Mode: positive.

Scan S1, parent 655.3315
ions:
  307.1521: 7  # C17H23O5+
  331.1891: 18  # C20H27O4+
  332.1862: 6
  345.2043: 23  # C21H29O4+
  347.1526: 6
  347.2181: 12  # C21H31O4+
  349.1981: 100
  350.2013: 23
  365.1663: 7
Call: Tentative composition C33H51O13+. (p = 0.53). Observed at 273 s.

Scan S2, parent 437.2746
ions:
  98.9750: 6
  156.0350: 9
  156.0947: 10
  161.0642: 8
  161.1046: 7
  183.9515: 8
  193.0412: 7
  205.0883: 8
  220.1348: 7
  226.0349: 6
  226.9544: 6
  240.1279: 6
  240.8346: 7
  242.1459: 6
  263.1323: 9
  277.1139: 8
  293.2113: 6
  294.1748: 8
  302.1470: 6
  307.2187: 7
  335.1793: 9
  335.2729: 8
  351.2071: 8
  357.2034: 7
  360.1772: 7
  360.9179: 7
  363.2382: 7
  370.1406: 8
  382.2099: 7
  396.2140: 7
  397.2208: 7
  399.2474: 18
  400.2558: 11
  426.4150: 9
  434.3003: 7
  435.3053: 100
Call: Tentative composition C25H38N2NaO3+. Another ion of the same compound would help confirm this. Much of the strong signal is not assigned to this ion. Observed at 386 s.

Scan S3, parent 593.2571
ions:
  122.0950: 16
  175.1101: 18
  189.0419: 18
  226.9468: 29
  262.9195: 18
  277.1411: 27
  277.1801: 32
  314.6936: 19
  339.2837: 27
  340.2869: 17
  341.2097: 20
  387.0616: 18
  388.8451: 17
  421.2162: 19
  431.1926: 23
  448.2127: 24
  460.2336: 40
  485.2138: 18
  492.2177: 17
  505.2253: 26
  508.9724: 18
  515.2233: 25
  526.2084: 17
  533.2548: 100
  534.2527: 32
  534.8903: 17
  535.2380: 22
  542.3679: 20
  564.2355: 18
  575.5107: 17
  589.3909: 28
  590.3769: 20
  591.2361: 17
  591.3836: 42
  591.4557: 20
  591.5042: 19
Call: Tentative composition C28H42NaO12+. Observed at 522 s.

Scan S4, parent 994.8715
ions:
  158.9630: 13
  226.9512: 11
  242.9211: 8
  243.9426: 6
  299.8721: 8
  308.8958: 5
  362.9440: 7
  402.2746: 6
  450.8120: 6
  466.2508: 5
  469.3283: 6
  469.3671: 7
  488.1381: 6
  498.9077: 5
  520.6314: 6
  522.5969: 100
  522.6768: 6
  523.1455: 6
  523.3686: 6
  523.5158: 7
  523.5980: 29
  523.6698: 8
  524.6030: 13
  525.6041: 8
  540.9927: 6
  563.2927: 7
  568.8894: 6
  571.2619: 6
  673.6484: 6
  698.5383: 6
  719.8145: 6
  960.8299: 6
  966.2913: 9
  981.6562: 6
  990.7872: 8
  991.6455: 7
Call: Tentative composition C64H116NO6+. A better scan would help confirm this. Much of the strong signal is not assigned to this ion. Observed at 612 s.

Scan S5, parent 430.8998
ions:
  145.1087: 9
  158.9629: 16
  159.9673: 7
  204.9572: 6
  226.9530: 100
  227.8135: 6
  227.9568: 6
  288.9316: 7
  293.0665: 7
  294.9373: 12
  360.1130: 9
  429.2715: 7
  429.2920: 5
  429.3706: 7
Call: Likely inorganic or metal-containing ion. (p = 0.80). Observed at 621 s.

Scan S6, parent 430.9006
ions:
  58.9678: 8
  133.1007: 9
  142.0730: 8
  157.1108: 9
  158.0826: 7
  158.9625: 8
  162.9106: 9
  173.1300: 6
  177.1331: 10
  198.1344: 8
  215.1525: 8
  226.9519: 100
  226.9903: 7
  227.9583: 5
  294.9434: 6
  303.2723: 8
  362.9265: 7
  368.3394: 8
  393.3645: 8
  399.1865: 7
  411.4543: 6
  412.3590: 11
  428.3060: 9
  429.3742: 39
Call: Likely inorganic or metal-containing ion. A better scan would help confirm this. (p = 0.60). Observed at 632 s.

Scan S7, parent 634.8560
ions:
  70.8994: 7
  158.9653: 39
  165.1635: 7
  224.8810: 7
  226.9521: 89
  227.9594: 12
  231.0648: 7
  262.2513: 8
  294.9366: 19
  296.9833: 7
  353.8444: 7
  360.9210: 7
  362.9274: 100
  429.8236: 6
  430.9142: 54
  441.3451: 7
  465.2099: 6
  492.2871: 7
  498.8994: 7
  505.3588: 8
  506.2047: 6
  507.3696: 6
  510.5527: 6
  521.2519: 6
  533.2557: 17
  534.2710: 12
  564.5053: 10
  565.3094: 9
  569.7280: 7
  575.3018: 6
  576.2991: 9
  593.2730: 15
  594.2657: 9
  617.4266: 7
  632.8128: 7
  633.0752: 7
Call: Likely inorganic or metal-containing ion. A better scan would help confirm this. (p = 0.76). Observed at 640 s.

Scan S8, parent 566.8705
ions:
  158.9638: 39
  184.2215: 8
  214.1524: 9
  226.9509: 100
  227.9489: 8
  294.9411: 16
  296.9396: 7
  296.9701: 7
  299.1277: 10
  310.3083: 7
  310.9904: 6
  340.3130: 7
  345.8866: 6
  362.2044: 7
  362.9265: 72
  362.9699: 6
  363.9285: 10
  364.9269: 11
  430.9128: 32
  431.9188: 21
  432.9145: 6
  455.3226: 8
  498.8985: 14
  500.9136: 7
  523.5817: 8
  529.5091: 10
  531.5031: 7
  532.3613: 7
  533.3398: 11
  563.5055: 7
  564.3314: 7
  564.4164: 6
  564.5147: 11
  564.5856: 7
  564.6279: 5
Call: Likely inorganic or metal-containing ion. (p = 0.80). Observed at 670 s.

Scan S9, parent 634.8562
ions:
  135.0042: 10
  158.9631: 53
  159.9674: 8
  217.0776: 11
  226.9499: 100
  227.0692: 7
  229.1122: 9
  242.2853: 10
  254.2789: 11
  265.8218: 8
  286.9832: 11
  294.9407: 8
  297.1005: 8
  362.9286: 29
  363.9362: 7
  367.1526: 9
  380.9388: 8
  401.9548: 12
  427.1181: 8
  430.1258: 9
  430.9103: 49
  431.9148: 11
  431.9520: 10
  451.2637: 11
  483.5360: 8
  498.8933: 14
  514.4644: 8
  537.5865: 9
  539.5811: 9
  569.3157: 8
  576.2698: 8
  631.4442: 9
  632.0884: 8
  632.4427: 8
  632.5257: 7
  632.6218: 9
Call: Likely inorganic or metal-containing ion. A better scan would help confirm this. (p = 0.78). Observed at 677 s.

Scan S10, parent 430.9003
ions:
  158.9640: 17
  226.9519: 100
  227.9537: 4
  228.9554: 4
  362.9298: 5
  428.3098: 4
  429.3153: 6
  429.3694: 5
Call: Likely inorganic or metal-containing ion. (p = 0.80). Observed at 685 s.

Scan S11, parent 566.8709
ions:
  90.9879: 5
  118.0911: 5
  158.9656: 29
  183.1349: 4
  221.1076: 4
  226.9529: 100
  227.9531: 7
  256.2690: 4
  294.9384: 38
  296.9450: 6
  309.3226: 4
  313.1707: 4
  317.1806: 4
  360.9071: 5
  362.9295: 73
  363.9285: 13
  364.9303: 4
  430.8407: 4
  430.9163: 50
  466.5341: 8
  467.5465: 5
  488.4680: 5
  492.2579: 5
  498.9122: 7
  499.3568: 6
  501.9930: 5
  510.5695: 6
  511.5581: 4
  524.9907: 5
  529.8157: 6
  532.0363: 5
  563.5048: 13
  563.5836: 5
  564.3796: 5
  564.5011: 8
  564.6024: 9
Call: Likely inorganic or metal-containing ion. (p = 0.80). Observed at 699 s.

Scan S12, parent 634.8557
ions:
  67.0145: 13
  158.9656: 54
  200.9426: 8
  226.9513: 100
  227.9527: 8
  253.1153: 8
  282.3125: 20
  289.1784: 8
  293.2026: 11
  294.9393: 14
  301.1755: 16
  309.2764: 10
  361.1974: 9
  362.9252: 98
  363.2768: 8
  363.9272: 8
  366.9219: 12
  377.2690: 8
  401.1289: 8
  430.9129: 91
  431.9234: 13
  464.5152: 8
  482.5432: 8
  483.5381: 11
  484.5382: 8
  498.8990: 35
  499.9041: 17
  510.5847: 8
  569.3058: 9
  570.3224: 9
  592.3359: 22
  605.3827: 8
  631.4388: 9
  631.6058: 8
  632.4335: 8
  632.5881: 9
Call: Likely inorganic or metal-containing ion. (p = 0.80). Observed at 709 s.

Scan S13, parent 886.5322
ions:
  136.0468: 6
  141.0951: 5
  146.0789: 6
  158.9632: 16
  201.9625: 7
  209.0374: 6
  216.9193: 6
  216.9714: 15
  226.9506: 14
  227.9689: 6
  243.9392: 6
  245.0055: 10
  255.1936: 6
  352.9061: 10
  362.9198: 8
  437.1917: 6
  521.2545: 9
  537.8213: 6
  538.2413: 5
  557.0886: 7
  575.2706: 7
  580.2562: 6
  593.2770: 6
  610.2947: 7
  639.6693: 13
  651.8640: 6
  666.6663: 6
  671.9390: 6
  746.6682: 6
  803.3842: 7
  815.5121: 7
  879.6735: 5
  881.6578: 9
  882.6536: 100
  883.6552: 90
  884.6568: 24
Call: Tentative composition C55H72N3O7+. Another ion of the same compound would help confirm this. Much of the strong signal is not assigned to this ion. Observed at 718 s.

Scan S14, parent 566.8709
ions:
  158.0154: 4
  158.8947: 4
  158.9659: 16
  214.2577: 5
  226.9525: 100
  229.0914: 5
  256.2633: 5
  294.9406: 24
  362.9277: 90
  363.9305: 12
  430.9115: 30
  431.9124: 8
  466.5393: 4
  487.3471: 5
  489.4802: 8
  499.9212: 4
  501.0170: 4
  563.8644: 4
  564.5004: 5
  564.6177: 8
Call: Likely inorganic or metal-containing ion. (p = 0.80). Observed at 731 s.

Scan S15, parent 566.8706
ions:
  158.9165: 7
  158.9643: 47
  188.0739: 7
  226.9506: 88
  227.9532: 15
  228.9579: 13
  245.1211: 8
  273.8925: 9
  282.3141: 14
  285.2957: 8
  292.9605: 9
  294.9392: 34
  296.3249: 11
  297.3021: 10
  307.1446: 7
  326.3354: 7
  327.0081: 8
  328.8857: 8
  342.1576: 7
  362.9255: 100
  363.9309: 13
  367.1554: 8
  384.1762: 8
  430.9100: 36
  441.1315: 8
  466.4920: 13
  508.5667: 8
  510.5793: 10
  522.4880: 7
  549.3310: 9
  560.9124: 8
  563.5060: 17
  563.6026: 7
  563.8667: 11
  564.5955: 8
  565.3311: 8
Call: Likely inorganic or metal-containing ion. A better scan would help confirm this. (p = 0.78). Observed at 732 s.

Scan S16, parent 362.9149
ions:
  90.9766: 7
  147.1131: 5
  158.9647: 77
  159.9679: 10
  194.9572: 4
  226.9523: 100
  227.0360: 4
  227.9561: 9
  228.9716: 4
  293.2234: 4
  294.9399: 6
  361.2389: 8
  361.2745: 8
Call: Likely inorganic or metal-containing ion. (p = 0.80). Observed at 739 s.

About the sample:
Source: Cyanobacteria
Acquired on: maXis
Preparation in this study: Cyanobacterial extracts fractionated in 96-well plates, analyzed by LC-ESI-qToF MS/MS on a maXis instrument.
Method: LC-ESI-qToF MS/MS, maXis
Dataset: Cyanobacteria
MassIVE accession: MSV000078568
